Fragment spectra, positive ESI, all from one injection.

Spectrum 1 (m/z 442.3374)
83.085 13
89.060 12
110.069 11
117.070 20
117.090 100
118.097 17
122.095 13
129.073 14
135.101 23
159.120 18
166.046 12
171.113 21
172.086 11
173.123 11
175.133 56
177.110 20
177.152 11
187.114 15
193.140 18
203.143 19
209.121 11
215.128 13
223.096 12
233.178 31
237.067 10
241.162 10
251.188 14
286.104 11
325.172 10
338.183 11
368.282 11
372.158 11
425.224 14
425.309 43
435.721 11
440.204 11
Best ion formula, uncertain: C21H48NO8+. Retention time: 3.1 min.

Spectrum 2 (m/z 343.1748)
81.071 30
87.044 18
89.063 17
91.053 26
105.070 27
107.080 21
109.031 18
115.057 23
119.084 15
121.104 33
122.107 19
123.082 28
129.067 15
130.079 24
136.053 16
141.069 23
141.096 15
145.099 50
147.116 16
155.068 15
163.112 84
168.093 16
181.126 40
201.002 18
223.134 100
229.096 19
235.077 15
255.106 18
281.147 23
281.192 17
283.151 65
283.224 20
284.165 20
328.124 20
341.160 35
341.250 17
Best ion formula, uncertain: C17H27O7+. Some main peaks are unassigned, so the spectrum may be mixed. Retention time: 3.1 min.

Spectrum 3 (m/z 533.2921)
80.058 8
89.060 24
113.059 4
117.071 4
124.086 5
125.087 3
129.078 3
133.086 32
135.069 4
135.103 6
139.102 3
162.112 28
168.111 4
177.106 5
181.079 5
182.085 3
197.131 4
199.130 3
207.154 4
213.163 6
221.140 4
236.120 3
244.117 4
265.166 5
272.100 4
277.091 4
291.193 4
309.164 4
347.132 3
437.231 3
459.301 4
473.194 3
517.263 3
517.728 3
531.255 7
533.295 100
Best ion formula, uncertain: C24H46NaO11+. This spectrum alone may not be enough to confirm it. Retention time: 3.1 min.

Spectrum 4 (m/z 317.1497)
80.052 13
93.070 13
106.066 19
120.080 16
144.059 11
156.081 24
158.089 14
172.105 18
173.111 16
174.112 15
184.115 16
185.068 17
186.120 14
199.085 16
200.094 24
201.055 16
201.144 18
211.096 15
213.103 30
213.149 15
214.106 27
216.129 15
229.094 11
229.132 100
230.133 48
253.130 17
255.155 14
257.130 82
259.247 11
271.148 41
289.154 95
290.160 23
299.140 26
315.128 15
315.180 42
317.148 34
Likely formula C17H20N2O4 ([M+H]+, ion C17H21N2O4+). Retention time: 3.1 min.

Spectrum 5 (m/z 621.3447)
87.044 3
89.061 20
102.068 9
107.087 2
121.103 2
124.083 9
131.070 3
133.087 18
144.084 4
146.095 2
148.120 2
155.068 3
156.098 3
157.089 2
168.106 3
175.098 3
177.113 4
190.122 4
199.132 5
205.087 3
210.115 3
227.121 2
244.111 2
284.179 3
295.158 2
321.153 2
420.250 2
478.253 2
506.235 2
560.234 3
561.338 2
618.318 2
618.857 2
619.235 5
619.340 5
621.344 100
Small ions: 133.087 C6H13O3+, 89.061 C4H9O2+, 87.044 C4H7O2+. Possible markers: 133.087 (polyethylene glycol unit), 89.061 (polyethylene glycol unit). No formula scored well. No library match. Retention time: 3.1 min.

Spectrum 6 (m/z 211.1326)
79.055 8 C6H7+
83.050 6
93.070 29 C7H9+
95.050 29 C6H7O+
95.083 6
105.071 7 C8H9+
106.048 6
107.085 18 C8H11+
108.088 7
123.081 11 C8H11O+
123.113 5
131.085 5 C10H11+
133.102 10 C10H13+
149.062 4
150.921 5
151.111 100 C10H15O+
168.090 5
183.017 9
193.153 5
211.130 11
Likely formula C12H18O3 ([M+H]+, ion C12H19O3+). A better scan would help confirm this. Retention time: 3.1 min.
Structure candidates for C12H18O3 [M+H]+, most likely first: Jasmonic acid, CCC=CCC1C(=O)CCC1CC(=O)O (13%); (3-oxo-2-pent-4-enylcyclopentyl) acetate, C=CCCCC1C(=O)CCC1OC(C)=O (3%); [2-(3-methylbut-2-enyl)-3-oxocyclopentyl] acetate, CC(=O)OC1CCC(=O)C1CC=C(C)C (3%); none of these (81%)

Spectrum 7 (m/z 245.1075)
81.070 4
97.065 1
103.052 1
109.063 1
111.080 2
116.049 1 C8H6N+
125.095 2
128.049 2 C9H6N+
142.062 2
150.139 1
155.075 1
163.147 1
166.061 1
178.077 1
187.053 3
189.072 2
192.082 1 C14H10N+
198.181 4
201.073 1
202.080 1
204.077 2
207.263 2
215.072 5 C16H9N+•
216.082 9
217.089 26 C16H11N+•
218.097 20 C16H12N+
219.097 4
219.920 1
226.179 8
227.165 1
228.081 2 C17H10N+
229.080 1
235.133 2
243.091 12
243.164 2
245.107 100 C17H13N2+ (precursor)
Likely formula C17H12N2 ([M+H]+, ion C17H13N2+). Retention time: 3.1 min.

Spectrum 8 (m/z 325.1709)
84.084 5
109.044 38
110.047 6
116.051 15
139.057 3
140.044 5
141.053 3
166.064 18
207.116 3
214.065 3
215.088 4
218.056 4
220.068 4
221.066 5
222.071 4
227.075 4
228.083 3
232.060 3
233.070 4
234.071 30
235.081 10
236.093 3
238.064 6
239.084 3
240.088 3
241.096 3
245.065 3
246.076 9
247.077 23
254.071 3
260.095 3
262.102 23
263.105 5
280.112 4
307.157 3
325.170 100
Ranked ion formulas (unconfirmed): C20H22FN2O+, score 0.93. Top candidate: [M+H]+ of C20H21FN2O. If C20H22FN2O+: assigned ions: 262.102 C18H13FN+, 228.083 C14H11FNO+, 222.071 C15H9FN+, 215.088 C14H12FO+, 116.051 C5H7FNO+, 109.044 C7H6F+. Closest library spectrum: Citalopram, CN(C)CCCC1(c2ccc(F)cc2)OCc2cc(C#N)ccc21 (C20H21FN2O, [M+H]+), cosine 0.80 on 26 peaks; too weak to name it. Retention time: 3.2 min.

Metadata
Source: Homo sapiens
Mass spectrometer: maXis
Preparation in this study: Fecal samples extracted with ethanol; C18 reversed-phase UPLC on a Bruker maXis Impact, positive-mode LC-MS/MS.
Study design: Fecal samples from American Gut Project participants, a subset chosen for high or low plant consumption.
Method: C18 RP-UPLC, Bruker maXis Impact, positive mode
Material: feces
Extract: ethanol
Data set: AGP high/low plant consumption subset
Keywords: fecal, human
